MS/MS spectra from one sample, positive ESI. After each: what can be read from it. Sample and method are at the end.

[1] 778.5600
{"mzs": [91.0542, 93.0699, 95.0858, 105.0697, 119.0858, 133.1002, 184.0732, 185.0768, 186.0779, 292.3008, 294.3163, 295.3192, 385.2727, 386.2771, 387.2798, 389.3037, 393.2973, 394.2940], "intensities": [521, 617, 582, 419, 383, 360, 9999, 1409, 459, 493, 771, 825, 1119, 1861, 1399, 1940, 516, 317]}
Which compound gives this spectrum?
Small ions: 95.0858 C7H11+, 93.0699 C7H9+, 91.0542 C7H7+. It comes off at 3400 s.

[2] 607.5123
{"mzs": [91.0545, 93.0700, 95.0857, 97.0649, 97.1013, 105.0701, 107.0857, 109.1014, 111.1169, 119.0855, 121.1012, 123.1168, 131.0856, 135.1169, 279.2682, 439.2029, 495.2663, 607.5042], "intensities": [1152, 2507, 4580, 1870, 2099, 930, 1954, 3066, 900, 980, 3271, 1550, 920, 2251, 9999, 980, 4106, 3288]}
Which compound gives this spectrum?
Small ions: 135.1169 C10H15+, 131.0856 C10H11+, 123.1168 C9H15+, 121.1012 C9H13+, 119.0855 C9H11+, 111.1169 C8H15+, 109.1014 C8H13+, 107.0857 C8H11+, 105.0701 C8H9+, 97.1013 C7H13+, 97.0649 C6H9O+, 95.0857 C7H11+, 93.0700 C7H9+, 91.0545 C7H7+. It comes off at 3206 s.

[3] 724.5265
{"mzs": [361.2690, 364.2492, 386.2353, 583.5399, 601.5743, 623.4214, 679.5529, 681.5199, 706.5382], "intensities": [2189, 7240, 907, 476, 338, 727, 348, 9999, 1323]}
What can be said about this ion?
A weak lead: PE O-34:2, C39H76NO7P, [M+Na]+. Another ion of the same compound would help confirm this. Estimated probability 0.66. It comes off at 3437 s.
Peak assignments: 364.2492 C21H34NO4+; 681.5199 C38H75NaO6P+ (HNCO lost)

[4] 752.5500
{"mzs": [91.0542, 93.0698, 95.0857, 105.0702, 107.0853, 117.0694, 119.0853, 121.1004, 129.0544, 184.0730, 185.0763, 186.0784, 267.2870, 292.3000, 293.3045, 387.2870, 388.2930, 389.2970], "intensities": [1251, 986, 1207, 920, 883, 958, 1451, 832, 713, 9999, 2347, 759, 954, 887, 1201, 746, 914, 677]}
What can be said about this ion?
Small ions: 119.0853 C9H11+, 117.0694 C9H9+, 107.0853 C8H11+, 105.0702 C8H9+, 95.0857 C7H11+, 93.0698 C7H9+, 91.0542 C7H7+. It comes off at 3274 s.

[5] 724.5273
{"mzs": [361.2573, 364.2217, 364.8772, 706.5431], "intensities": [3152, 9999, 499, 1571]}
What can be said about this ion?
Composition C41H75NO7P+; not identified further. A better scan would help confirm this. It comes off at 3247 s.

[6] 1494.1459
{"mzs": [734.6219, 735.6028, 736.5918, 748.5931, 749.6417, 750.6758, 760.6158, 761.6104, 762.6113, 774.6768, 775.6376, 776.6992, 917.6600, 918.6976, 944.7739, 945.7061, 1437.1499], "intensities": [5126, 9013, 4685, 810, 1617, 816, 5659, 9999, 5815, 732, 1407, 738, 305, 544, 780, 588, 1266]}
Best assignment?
Ion formula probably C80H164N2NaO16P2+. Another ion of the same compound would help confirm this. Much of the strong signal is not assigned to this ion. It comes off at 3347 s.

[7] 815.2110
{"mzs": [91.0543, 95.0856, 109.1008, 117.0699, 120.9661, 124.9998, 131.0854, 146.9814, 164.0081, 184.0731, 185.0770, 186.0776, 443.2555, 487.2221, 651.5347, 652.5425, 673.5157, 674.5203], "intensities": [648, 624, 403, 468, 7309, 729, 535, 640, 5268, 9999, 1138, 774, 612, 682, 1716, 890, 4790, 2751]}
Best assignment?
Small ions: 131.0854 C10H11+, 95.0856 C7H11+, 91.0543 C7H7+. It comes off at 3333 s.

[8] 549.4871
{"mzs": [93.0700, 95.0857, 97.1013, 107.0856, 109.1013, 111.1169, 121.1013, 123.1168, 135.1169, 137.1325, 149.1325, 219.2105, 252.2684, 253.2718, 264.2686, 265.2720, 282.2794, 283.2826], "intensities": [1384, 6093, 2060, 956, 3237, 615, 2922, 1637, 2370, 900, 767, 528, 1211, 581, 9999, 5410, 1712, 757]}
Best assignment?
Ion formula probably C35H65O4+. A better scan would help confirm this. Estimated probability 0.79. It comes off at 3456 s.
Peak assignments: 93.0700 C7H9+; 95.0857 C7H11+; 97.1013 C7H13+; 107.0856 C8H11+; 109.1013 C8H13+; 111.1169 C8H15+; 121.1013 C9H13+; 123.1168 C9H15+; 135.1169 C10H15+; 137.1325 C10H17+; 149.1325 C11H17+; 219.2105 C16H27+

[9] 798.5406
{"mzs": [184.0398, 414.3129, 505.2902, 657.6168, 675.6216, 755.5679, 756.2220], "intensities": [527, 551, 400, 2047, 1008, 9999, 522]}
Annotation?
Composition C45H78NNaO7P+; not identified further. A better scan would help confirm this. It comes off at 3414 s.

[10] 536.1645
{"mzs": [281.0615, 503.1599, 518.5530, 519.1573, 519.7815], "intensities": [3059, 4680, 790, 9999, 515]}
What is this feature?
Likely siloxane background ion. A better scan would help confirm this. Estimated probability 0.93. It comes off at 3228 s.

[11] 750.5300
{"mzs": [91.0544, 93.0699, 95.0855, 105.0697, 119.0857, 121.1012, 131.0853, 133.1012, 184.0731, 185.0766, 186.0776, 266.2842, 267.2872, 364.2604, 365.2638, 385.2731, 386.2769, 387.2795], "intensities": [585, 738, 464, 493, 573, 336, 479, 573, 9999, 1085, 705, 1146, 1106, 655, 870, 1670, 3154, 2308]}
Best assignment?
Small ions: 133.1012 C10H13+, 119.0857 C9H11+, 93.0699 C7H9+, 91.0544 C7H7+. It comes off at 3195 s.

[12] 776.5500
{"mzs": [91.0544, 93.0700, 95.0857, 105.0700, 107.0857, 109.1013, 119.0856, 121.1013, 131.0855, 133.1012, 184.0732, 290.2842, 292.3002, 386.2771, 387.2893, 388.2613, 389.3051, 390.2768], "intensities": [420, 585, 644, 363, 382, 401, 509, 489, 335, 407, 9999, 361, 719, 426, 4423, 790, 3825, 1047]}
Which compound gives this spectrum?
Small ions: 119.0856 C9H11+, 95.0857 C7H11+, 93.0700 C7H9+. It comes off at 3289 s.

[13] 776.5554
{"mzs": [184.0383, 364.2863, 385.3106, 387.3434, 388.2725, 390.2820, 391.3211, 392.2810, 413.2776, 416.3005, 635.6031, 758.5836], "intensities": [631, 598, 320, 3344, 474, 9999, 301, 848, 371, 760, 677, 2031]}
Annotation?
Ion formula probably C45H79NO7P+. A better scan would help confirm this. It comes off at 3366 s.

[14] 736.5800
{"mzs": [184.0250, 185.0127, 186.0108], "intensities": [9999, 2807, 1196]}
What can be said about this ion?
A weak lead: PC O-32:0;O, C40H82NO8P, [M+H]+. A better scan would help confirm this. Estimated probability 0.77. It comes off at 3247 s.
Peak assignments: 184.0250 C7H6NO5+

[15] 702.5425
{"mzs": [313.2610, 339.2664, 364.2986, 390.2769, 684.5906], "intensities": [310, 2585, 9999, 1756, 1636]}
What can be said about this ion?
C39H77NO7P+; most likely C39H76NO7P as [M+H]+. No structure assigned. Likely class: Glycerophospholipids. A better scan would help confirm this. Estimated probability 0.92. It comes off at 3423 s.
Peak assignments: 339.2664 C17H40O4P+; 390.2769 C20H41NO4P+

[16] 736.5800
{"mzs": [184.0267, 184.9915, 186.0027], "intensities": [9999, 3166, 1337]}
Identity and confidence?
Ion formula probably C40H83NO8P+. A better scan would help confirm this. It comes off at 3335 s.

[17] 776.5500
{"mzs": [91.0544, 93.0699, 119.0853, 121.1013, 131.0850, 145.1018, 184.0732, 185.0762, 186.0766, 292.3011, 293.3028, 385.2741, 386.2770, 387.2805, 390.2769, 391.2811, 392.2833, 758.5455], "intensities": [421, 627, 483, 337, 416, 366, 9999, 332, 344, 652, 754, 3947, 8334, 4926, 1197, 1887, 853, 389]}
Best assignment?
Ion formula probably C45H77NO7P+. The selected precursor is its M+2 isotope peak. Estimated probability 0.56. It comes off at 3228 s.

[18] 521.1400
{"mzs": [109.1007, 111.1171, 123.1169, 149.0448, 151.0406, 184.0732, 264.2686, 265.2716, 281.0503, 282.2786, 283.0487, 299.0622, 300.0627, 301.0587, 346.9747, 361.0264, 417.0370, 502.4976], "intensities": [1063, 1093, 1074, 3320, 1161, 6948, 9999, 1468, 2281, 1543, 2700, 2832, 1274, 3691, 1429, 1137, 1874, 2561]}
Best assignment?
Small ions: 123.1169 C9H15+, 111.1171 C8H15+, 109.1007 C8H13+. It comes off at 3242 s.

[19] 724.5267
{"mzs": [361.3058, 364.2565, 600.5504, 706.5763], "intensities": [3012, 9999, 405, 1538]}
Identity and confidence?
Composition C41H75NO7P+; not identified further. A better scan would help confirm this. Much of the strong signal is not assigned to this ion. It comes off at 3372 s.

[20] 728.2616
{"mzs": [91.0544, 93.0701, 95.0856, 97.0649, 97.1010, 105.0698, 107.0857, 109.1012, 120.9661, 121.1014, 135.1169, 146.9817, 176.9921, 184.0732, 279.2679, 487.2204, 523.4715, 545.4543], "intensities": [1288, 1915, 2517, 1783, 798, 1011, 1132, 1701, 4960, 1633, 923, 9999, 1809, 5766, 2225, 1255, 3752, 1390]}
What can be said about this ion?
Small ions: 135.1169 C10H15+, 121.1014 C9H13+, 109.1012 C8H13+, 107.0857 C8H11+, 105.0698 C8H9+, 97.1010 C7H13+, 97.0649 C6H9O+, 95.0856 C7H11+, 93.0701 C7H9+, 91.0544 C7H7+. It comes off at 3219 s.

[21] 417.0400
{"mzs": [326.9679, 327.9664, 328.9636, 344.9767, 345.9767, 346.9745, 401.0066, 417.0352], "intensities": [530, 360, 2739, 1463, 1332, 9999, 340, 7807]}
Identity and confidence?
Likely inorganic or metal-containing ion. Estimated probability 0.80. It comes off at 3239 s.

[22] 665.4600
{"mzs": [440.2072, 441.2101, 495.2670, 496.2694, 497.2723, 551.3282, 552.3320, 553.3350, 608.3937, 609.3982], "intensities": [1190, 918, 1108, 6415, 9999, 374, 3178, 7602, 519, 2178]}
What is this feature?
Ion formula probably C42H64O4P+. The selected precursor is its M+2 isotope peak. It comes off at 3456 s.

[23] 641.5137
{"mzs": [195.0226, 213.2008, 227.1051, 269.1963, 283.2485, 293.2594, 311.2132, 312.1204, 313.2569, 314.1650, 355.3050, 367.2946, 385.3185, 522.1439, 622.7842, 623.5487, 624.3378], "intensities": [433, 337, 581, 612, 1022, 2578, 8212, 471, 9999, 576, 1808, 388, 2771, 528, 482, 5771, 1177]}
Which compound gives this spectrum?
Composition C41H69O5+; not identified further. A better scan would help confirm this. Much of the strong signal is not assigned to this ion. It comes off at 3432 s.

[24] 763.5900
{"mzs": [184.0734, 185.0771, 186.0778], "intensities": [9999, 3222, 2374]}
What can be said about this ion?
Ion formula probably C41H84N2O8P+. Estimated probability 0.68. It comes off at 3402 s.
Peak assignments: 184.0734 C5H15NO4P+

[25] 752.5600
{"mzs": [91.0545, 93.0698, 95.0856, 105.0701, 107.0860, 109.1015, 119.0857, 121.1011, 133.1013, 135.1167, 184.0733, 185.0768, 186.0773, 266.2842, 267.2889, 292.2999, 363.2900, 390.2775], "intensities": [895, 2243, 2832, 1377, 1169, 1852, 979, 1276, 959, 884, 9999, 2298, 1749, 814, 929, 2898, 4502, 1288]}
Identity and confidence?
Ion formula probably C43H79NO7P+. Likely class: Glycerophospholipids. Estimated probability 0.77. It comes off at 3369 s.
Peak assignments: 91.0545 C7H7+; 93.0698 C7H9+; 95.0856 C7H11+; 105.0701 C8H9+; 107.0860 C8H11+; 109.1015 C8H13+; 119.0857 C9H11+; 121.1011 C9H13+; 133.1013 C10H13+; 135.1167 C10H15+; 184.0733 C5H15NO4P+; 266.2842 C18H36N+; 292.2999 C20H38N+; 363.2900 C23H39O3+; 390.2775 C20H41NO4P+

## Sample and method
Species: Mus musculus
Mass spectrometer: LTQ Orbitrap Velos
Time: 7 days
Method: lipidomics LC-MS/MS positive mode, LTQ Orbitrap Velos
Material: lung
Study: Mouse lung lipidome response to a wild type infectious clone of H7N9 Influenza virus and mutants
Tags: omics, lipidomics, H7N9
